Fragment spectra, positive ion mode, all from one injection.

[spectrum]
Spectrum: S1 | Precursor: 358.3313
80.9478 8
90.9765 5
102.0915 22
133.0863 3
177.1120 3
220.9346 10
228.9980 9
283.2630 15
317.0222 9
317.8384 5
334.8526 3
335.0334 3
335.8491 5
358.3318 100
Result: By mass alone: 133.0863 C6H13O3+, 102.0915 C5H12NO+. Collision energy 20.

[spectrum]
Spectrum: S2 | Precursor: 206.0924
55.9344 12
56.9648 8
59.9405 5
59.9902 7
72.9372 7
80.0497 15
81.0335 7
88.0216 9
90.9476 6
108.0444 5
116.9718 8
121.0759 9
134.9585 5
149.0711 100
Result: Ion C10H12N3O2+, likely [M+H]+ of C10H11N3O2; structure open. Confidence 0.80. Collision energy 50.
Peak formulas, by exact mass: 149.0711 C8H9N2O+ (C2H3NO lost); 121.0759 C7H9N2+ (C3H3NO2 lost); 108.0444 C6H6NO+ (C4H6N2O lost); 81.0335 C5H5O+ (C5H7N3O lost); 80.0497 C5H6N+ (C5H6N2O2 lost)

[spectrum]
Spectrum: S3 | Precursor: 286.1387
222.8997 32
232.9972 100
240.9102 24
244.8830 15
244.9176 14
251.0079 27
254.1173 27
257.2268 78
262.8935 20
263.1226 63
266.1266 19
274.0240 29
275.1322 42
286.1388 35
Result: No annotation. Collision energy 10.

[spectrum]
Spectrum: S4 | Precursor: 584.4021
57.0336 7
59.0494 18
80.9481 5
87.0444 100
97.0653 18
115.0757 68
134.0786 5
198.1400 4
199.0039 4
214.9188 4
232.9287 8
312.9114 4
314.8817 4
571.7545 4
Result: Formula candidates: C28H58NO11+ 0.32. By mass alone: 115.0757 C6H11O2+, 97.0653 C6H9O+, 87.0444 C4H7O2+, 59.0494 C3H7O+, 57.0336 C3H5O+. Collision energy 30.

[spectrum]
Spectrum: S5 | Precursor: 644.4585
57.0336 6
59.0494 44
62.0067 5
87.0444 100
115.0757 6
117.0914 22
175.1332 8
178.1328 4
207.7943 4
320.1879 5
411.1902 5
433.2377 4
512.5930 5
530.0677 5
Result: Ion C31H66NO12+, likely [M+NH4]+ of C31H62O12; structure open. Confidence 0.84. Collision energy 25.
Peak formulas, by exact mass: 175.1332 C9H19O3+; 117.0914 C6H13O2+; 115.0757 C6H11O2+; 87.0444 C4H7O2+; 59.0494 C3H7O+; 57.0336 C3H5O+

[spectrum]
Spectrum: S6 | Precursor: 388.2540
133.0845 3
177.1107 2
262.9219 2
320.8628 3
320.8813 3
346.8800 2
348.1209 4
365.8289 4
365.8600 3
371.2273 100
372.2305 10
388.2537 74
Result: Best ion formula, uncertain: C16H38NO9+. This ion alone may not settle the call. Confidence 0.89. Collision energy 10.
Peak formulas, by exact mass: 388.2537 C16H38NO9+ precursor; 371.2273 C16H35O9+ (NH3 lost)

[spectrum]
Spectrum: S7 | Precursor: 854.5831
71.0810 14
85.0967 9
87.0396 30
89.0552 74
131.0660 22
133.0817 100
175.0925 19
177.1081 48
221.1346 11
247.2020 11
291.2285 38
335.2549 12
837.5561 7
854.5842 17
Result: Best ion formula, uncertain: C43H84NO15+. The call may need more than this one scan. Much of the strong signal is not assigned to this ion. Collision energy 20.

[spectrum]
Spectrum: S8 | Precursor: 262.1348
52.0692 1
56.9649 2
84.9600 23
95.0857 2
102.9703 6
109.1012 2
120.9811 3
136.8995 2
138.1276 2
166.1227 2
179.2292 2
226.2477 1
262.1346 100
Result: By mass alone: 109.1012 C8H13+, 95.0857 C7H11+. Collision energy 40.

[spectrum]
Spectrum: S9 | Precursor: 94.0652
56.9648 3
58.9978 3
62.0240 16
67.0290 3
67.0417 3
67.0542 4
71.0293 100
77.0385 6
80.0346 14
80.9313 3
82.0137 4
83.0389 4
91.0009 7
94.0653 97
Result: Best ion formula, uncertain: C6H8N+. The call may need more than this one scan. Much of the strong signal is not assigned to this ion. Collision energy 25.

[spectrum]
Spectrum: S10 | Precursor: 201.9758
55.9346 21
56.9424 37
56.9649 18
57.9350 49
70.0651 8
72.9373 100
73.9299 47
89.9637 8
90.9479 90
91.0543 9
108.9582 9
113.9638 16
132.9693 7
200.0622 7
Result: Reads as inorganic or metal-containing ion. Confidence 0.65. Collision energy 80.

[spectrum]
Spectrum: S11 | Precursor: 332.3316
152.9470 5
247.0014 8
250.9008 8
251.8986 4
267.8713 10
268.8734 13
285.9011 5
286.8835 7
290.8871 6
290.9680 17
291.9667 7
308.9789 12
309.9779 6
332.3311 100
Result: Best ion formula, uncertain: C23H42N+. Collision energy 15.

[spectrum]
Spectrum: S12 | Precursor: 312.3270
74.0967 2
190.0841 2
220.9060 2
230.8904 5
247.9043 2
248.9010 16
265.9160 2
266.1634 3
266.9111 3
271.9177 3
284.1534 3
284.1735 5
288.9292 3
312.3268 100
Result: By mass alone: 74.0967 C4H12N+. Collision energy 20.

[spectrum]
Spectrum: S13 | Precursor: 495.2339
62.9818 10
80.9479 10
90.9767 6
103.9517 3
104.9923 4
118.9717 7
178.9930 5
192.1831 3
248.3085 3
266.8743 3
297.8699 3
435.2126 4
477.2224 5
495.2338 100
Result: Mass differences fit H2O to 477.2224, C2H4O2 to 435.2126. Collision energy 40.

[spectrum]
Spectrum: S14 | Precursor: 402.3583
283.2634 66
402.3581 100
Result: Composition C23H48NO4+; not identified further. A better scan would help confirm this. Confidence 0.97. Collision energy 20.
Peak formulas, by exact mass: 402.3581 C23H48NO4+ precursor; 283.2634 C18H35O2+ (C5H13NO2 lost)
Possible structures for C23H48NO4 [M]+ (probability): 2-hexadecanoyloxyethyl-bis(2-hydroxyethyl)-methylazanium, CCCCCCCCCCCCCCCC(=O)OCC[N+](C)(CCO)CCO: 33%; not listed: 67%

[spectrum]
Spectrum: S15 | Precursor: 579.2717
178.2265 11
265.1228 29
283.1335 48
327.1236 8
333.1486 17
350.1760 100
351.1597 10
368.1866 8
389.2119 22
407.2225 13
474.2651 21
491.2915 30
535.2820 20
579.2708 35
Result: Formula candidates: C32H39N2O8+ 0.08. Mass differences fit CO2 to 535.2820. Collision energy 25.

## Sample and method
Species named by the depositors: Homo sapiens
Dataset: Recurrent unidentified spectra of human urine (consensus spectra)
